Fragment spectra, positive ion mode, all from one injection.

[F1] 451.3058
69.0703, 186 [C5H9+]; 81.0702, 516 [C6H9+];
95.0856, 395 [C7H11+]; 99.0805, 247 [C6H11O+];
107.0857, 202 [C8H11+]; 109.1013, 260 [C8H13+];
145.1017, 329 [C11H13+]; 149.1326, 165 [C11H17+];
169.1015, 302 [C13H13+]; 183.1172, 158 [C14H15+];
251.1795, 523; 281.2266, 153;
299.2375, 203 [C21H31O+]; 363.3058, 264;
381.3157, 999; 382.3190, 190;
399.3264, 472; 417.3370, 285
Call: Ion formula probably C26H43O6+. This spectrum alone may not be enough to confirm it. Estimated probability 0.57.

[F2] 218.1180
162.0916, 39 [C10H12NO+ loss of C3H4O]; 190.0870, 6 [C11H12NO2+ loss of C2H4];
190.1234, 26 [C12H16NO+ loss of CO]; 218.1180, 999 [C13H16NO2+ (precursor)]
Call: Ion C13H16NO2+, likely [M+H]+ of C13H15NO2; structure open. Estimated probability 0.89.
Chance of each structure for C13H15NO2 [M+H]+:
  O=Cc1cc2c3c(c1O)CCCN3CCC2 0.37
  3-ethyl-8-methoxy-1H-3-benzazepin-2-one, CCN1C=Cc2ccc(OC)cc2CC1=O 0.05
  1-ethyl-5-hydroxy-4-prop-2-enyl-3H-indol-2-one, C=CCc1c(O)ccc2c1CC(=O)N2CC 0.04
  other 0.54

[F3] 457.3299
69.0703, 28 [C5H9+]; 81.0702, 73 [C6H9+];
93.0701, 30 [C7H9+]; 95.0857, 87 [C7H11+];
107.0858, 45 [C8H11+]; 109.1015, 74 [C8H13+];
119.0860, 38 [C9H11+]; 121.1016, 45 [C9H13+];
133.1017, 43 [C10H13+]; 135.1174, 33 [C10H15+];
147.1174, 31 [C11H15+]; 149.0965, 100 [C10H13O+];
165.0914, 296 [C10H13O2+]; 285.2429, 108 [C17H33O3+];
415.2728, 26; 415.2825, 60 [C24H40NaO4+ loss of C3H6];
416.2863, 38; 457.3297, 999 [C27H46NaO4+ (precursor)]
Call: Ion C27H46NaO4+, likely [M+Na]+ of C27H46O4; structure open. Likely class: Steroids and steroid derivatives. Another ion of the same compound would help confirm this. Estimated probability 0.84.

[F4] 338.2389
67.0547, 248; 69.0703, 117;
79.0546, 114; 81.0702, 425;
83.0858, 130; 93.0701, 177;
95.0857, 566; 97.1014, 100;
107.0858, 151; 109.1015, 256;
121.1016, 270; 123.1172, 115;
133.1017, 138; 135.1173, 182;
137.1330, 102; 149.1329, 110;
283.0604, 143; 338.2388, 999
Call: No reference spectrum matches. No formula scored well. Fragments with one fitting formula: 137.1330 C10H17+, 135.1173 C10H15+, 133.1017 C10H13+, 123.1172 C9H15+, 121.1016 C9H13+, 109.1015 C8H13+, 107.0858 C8H11+, 97.1014 C7H13+, 95.0857 C7H11+, 93.0701 C7H9+, 83.0858 C6H11+, 81.0702 C6H9+, 79.0546 C6H7+, 69.0703 C5H9+, 67.0547 C5H7+.

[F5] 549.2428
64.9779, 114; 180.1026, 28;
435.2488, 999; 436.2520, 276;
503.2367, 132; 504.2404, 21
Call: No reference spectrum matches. Candidate ion formulas, none certain: C31H37N2O5S+ 0.61. If right, neutral C31H36N2O5S, [M+H]+. Under C31H37N2O5S+: fragments: 503.2367 C30H35N2O3S+, 435.2488 C27H35N2OS+. Losses from the precursor: CH2O2 to 503.2367.

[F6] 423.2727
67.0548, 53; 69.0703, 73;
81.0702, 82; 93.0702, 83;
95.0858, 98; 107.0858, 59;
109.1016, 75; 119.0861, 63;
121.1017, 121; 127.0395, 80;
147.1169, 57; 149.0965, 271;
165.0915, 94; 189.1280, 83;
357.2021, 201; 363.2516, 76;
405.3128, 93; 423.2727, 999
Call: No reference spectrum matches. No formula scored well. Losses from the precursor: C2H4O2 to 363.2516. Fragments with one fitting formula: 165.0915 C10H13O2+, 149.0965 C10H13O+, 147.1169 C11H15+, 127.0395 C6H7O3+, 121.1017 C9H13+, 119.0861 C9H11+, 109.1016 C8H13+, 107.0858 C8H11+, 95.0858 C7H11+, 93.0702 C7H9+, 81.0702 C6H9+, 69.0703 C5H9+, 67.0548 C5H7+.

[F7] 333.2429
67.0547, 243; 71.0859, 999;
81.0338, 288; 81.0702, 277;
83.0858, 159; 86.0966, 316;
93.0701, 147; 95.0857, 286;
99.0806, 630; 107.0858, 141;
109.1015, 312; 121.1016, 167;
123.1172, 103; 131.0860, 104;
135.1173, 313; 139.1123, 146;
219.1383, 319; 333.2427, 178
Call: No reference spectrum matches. No formula scored well. Fragments with one fitting formula: 139.1123 C9H15O+, 135.1173 C10H15+, 131.0860 C10H11+, 123.1172 C9H15+, 121.1016 C9H13+, 109.1015 C8H13+, 107.0858 C8H11+, 99.0806 C6H11O+, 95.0857 C7H11+, 93.0701 C7H9+, 86.0966 C5H12N+, 83.0858 C6H11+, 81.0702 C6H9+, 81.0338 C5H5O+, 71.0859 C5H11+, 67.0547 C5H7+.

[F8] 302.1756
67.0547, 318 [C5H7+]; 69.0703, 115 [C5H9+];
72.0812, 834 [C4H10N+]; 79.0546, 122 [C6H7+];
81.0702, 478 [C6H9+]; 93.0701, 213 [C7H9+];
95.0857, 510 [C7H11+]; 98.0603, 247 [C5H8NO+];
107.0858, 174 [C8H11+]; 109.1015, 252 [C8H13+];
121.1016, 170 [C9H13+]; 135.0445, 999 [C8H7O2+];
135.1172, 194 [C10H15+]; 180.1389, 114 [C11H18NO+];
213.0916, 111 [C14H13O2+ loss of C4H11NO]; 231.1021, 106 [C14H15O3+ loss of C4H9N];
232.1337, 117 [C14H18NO2+ loss of C4H6O]; 302.1756, 517 [C18H24NO3+ (precursor)]
Call: Tentatively Piperamide-C7:1, O=C(CCCCC=Cc1ccc2c(c1)OCO2)N1CCCC1 (C18H23NO3, [M+H]+). Likely class: Benzodioxoles. Estimated probability 0.70.
Chance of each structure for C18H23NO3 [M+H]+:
  Piperamide-C7:1, O=C(CCCCC=Cc1ccc2c(c1)OCO2)N1CCCC1 0.70
  other 0.30

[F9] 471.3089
64.9779, 219; 67.0547, 32 [C5H7+];
69.0703, 34 [C5H9+]; 81.0702, 76 [C6H9+];
93.0701, 45 [C7H9+]; 95.0857, 105 [C7H11+];
107.0858, 70 [C8H11+]; 109.1015, 93 [C8H13+];
114.0917, 52; 119.0860, 45 [C9H11+];
121.1016, 51 [C9H13+]; 133.1017, 55 [C10H13+];
135.1174, 58 [C10H15+]; 147.1173, 44 [C11H15+];
200.9530, 183; 348.1238, 36;
409.3433, 46; 471.3089, 999 [C27H44NaO5+ (precursor)]
Call: Ion C27H44NaO5+, likely [M+Na]+ of C27H44O5; structure open. Likely class: Steroids and steroid derivatives. Another ion of the same compound would help confirm this. Estimated probability 0.91.

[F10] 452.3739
69.0703, 110 [C5H9+]; 81.0702, 344 [C6H9+];
93.0701, 125 [C7H9+]; 95.0857, 291 [C7H11+];
107.0858, 134 [C8H11+]; 109.1015, 160 [C8H13+];
121.1016, 152 [C9H13+]; 140.0688, 264;
145.1017, 326 [C11H13+]; 159.1171, 144 [C12H15+];
169.1015, 258 [C13H13+]; 191.1072, 120 [C12H15O2+];
251.1798, 495; 363.3052, 161 [C27H39+ loss of H11NO4];
381.3159, 999 [C27H41O+ loss of H9NO3]; 382.3194, 325;
399.3265, 494 [C27H43O2+ loss of 2 H2O + NH3]; 417.3372, 266 [C27H45O3+ loss of H2O + NH3]
Call: Ion C27H50NO4+, likely [M+NH4]+ of C27H46O4; structure open. Estimated probability 0.89.
Chance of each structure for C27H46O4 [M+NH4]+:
  CC(CO)CCCC(C)C1CCC2C3C(O)C=C4CC(O)CCC4(C)C3CC(O)C12C 0.08
  5-Cholestene-3beta,7alpha,12alpha,25-tetrol, CC(CCCC(C)(C)O)C1CCC2C3C(O)C=C4CC(O)CCC4(C)C3CC(O)C12C 0.05
  other 0.87

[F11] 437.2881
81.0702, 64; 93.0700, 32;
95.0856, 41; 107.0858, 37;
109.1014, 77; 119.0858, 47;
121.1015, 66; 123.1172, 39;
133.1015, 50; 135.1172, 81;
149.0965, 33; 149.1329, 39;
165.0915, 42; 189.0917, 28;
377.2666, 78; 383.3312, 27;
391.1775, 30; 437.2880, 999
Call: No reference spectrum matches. Candidate ion formulas, none certain: C23H42NaO6+ 0.11. Losses from the precursor: C2H4O2 to 377.2666. Fragments with one fitting formula: 165.0915 C10H13O2+, 149.1329 C11H17+, 149.0965 C10H13O+, 135.1172 C10H15+, 133.1015 C10H13+, 123.1172 C9H15+, 121.1015 C9H13+, 119.0858 C9H11+, 109.1014 C8H13+, 107.0858 C8H11+, 95.0856 C7H11+, 93.0700 C7H9+, 81.0702 C6H9+.

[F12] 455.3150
81.0701, 36 [C6H9+]; 89.0599, 101;
109.1017, 16; 133.0863, 35;
145.1016, 14; 159.1175, 18;
165.0914, 220 [C10H13O2+]; 413.2671, 483 [C24H38NaO4+ loss of C3H6];
414.2703, 356; 415.2739, 49;
455.3139, 999 [C27H44NaO4+ (precursor)]
Call: Ion formula probably C27H44NaO4+. Estimated probability 0.58.
Chance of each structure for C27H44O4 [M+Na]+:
  1-O-hexadecyl 2-O-propan-2-yl benzene-1,2-dicarboxylate, CCCCCCCCCCCCCCCCOC(=O)c1ccccc1C(=O)OC(C)C 0.28
  other 0.72

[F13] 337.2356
67.0547, 18 [C5H7+]; 81.0702, 45 [C6H9+];
89.0599, 16; 93.0701, 21 [C7H9+];
95.0857, 44 [C7H11+]; 105.0702, 12 [C8H9+];
107.0858, 22 [C8H11+]; 109.1015, 24 [C8H13+];
119.0859, 15 [C9H11+]; 121.1016, 28 [C9H13+];
133.1017, 21 [C10H13+]; 135.1173, 20 [C10H15+];
147.1173, 13 [C11H15+]; 159.1171, 12 [C12H15+];
283.0609, 12; 296.1512, 35;
321.2586, 18; 337.2356, 999 [C18H34NaO4+ (precursor)]
Call: A weak lead: FA 18:1;O2, C18H34O4, [M+Na]+. Another ion of the same compound would help confirm this. Estimated probability 0.60.

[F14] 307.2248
81.0702, 7 [C6H9+]; 90.9768, 8;
95.0857, 6 [C7H11+]; 307.2249, 999 [C17H32NaO3+ (precursor)]
Call: The ion is C17H32NaO3+. Another ion of the same compound would help confirm this. Estimated probability 0.97.

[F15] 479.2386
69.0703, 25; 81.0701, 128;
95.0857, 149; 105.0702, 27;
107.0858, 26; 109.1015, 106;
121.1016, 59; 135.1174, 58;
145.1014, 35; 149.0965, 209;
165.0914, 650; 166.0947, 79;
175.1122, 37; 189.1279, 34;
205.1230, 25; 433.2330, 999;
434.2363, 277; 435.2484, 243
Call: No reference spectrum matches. No formula scored well. Losses from the precursor: CO2 to 435.2484, CH2O2 to 433.2330. Fragments with one fitting formula: 149.0965 C10H13O+, 135.1174 C10H15+, 121.1016 C9H13+, 109.1015 C8H13+, 95.0857 C7H11+, 81.0701 C6H9+.

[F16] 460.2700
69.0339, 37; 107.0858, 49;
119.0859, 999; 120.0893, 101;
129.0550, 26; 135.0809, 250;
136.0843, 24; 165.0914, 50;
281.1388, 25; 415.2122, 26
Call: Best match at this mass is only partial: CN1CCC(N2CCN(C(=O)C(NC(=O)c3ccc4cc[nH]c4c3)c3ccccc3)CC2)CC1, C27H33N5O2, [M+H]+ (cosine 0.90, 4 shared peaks). No formula scored well. Fragments with one fitting formula: 135.0809 C9H11O+, 119.0859 C9H11+.

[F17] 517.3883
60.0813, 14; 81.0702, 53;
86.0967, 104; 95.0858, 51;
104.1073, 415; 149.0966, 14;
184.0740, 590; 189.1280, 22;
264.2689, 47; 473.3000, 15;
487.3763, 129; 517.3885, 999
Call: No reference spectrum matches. No formula scored well. Fragments with one fitting formula: 104.1073 C5H14NO+, 95.0858 C7H11+, 86.0967 C5H12N+, 81.0702 C6H9+.

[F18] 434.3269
81.0702, 159 [C6H9+]; 93.0701, 106 [C7H9+];
95.0857, 295 [C7H11+]; 107.0860, 124 [C8H11+];
109.1015, 248 [C8H13+]; 119.0859, 999 [C9H11+];
120.0892, 392; 121.1018, 85 [C9H13+];
133.1015, 89 [C10H13+]; 135.0809, 235 [C9H11O+];
135.1173, 114 [C10H15+]; 136.0843, 98;
145.1017, 83 [C11H13+]; 147.1174, 100 [C11H15+];
161.1329, 137 [C12H17+]; 289.2167, 321 [C19H29O2+];
399.3269, 107; 417.3376, 109
Call: Ion formula probably C26H44NO4+. Estimated probability 0.78.

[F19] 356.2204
81.0701, 110 [C6H9+]; 84.0810, 107 [C5H10N+];
95.0857, 97 [C7H11+]; 105.0701, 82 [C8H9+];
109.1015, 102 [C8H13+]; 133.0652, 135 [C9H9O+];
135.1171, 85 [C10H15+]; 137.0602, 432 [C8H9O2+];
145.1016, 71 [C11H13+]; 149.1327, 78 [C11H17+];
161.0599, 74 [C10H9O2+]; 163.0757, 197 [C10H11O2+];
165.0914, 113 [C10H13O2+]; 193.0867, 685 [C11H13O3+];
261.1850, 142 [C17H25O2+ loss of C3H6NNaO]; 309.2570, 95;
310.2617, 71; 356.2201, 999 [C20H31NNaO3+ (precursor)]
Call: Ion C20H31NNaO3+, likely [M+Na]+ of C20H31NO3; structure open. Likely class: Piperidines. Another ion of the same compound would help confirm this. Estimated probability 0.89.

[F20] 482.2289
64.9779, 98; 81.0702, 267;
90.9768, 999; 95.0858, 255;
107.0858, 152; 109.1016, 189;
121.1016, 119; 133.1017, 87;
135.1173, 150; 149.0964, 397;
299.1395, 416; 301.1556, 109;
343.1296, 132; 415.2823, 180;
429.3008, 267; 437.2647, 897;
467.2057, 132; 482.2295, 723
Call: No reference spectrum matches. No formula scored well. Fragments with one fitting formula: 149.0964 C10H13O+, 135.1173 C10H15+, 133.1017 C10H13+, 121.1016 C9H13+, 109.1016 C8H13+, 107.0858 C8H11+, 95.0858 C7H11+, 81.0702 C6H9+.

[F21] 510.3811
79.0544, 33; 81.0702, 135 [C6H9+];
93.0701, 81 [C7H9+]; 95.0858, 93 [C7H11+];
107.0858, 81 [C8H11+]; 109.1015, 93 [C8H13+];
119.0860, 35; 121.1016, 83 [C9H13+];
133.1016, 59 [C10H13+]; 145.1017, 56 [C11H13+];
147.1174, 50 [C11H15+]; 149.0964, 77 [C10H13O+];
162.1127, 40; 165.0913, 999 [C10H13O2+];
166.0946, 111; 189.1280, 52 [C13H17O+];
205.1226, 32; 439.3197, 55
Call: Ion formula probably C29H52NO6+. Estimated probability 0.66.

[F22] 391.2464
57.0704, 81 [C4H9+]; 71.0859, 112 [C5H11+];
95.0857, 26; 126.0223, 29;
145.1016, 78 [C11H13+]; 147.1172, 33 [C11H15+];
149.0237, 772 [C8H5O3+]; 149.1328, 28;
150.0270, 66; 167.0342, 68 [C8H7O4+];
309.2581, 142; 310.2615, 40;
326.2564, 33; 331.2248, 91 [C19H32NaO3+ loss of C2H4O2];
337.2532, 30; 355.2638, 86;
373.2743, 38; 391.2460, 999 [C21H36NaO5+ (precursor)]
Call: Ion C21H36NaO5+, likely [M+Na]+ of C21H36O5; structure open. Estimated probability 0.80.

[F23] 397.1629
109.1015, 52 [C8H13+]; 201.0533, 71 [C10H10NaO3+];
216.0760, 999 [C11H13NaO3+•]; 217.0796, 62;
379.3146, 100; 397.1627, 819 [C21H26NaO6+ (precursor)]
Call: Likely C=CCc1cc(OC)c(OC(C)C(O)c2ccc(O)c(OC)c2)c(OC)c1 (C21H26O6, [M+Na]+). Estimated probability 0.77.
Chance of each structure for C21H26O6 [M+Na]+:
  C=CCc1cc(OC)c(OC(C)C(O)c2ccc(O)c(OC)c2)c(OC)c1 0.77
  other 0.23

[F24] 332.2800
67.0547, 193 [C5H7+]; 69.0703, 146 [C5H9+];
71.0859, 265 [C5H11+]; 81.0338, 123 [C5H5O+];
81.0702, 297 [C6H9+]; 83.0858, 242 [C6H11+];
93.0701, 171 [C7H9+]; 95.0857, 608 [C7H11+];
99.0806, 182 [C6H11O+]; 107.0858, 299 [C8H11+];
109.1015, 394 [C8H13+]; 121.1015, 299 [C9H13+];
135.1173, 999 [C10H15+]; 136.1207, 117;
149.1328, 163 [C11H17+]; 153.1277, 249 [C10H17O+];
191.1800, 306; 279.2323, 374 [C18H31O2+ loss of 2 H2O + NH3]
Call: Ion C18H38NO4+, likely [M+NH4]+ of C18H34O4; structure open. Estimated probability 0.85.
Chance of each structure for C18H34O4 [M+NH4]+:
  CC(C)CC(C)(C#CC(C)(CC(C)C)OCCO)OCCO 0.29
  other 0.71

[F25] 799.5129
411.2512, 999 [C24H36NaO4+]; 412.2548, 210;
413.2638, 35
Call: The ion is C48H72NaO8+. Estimated probability 1.00.
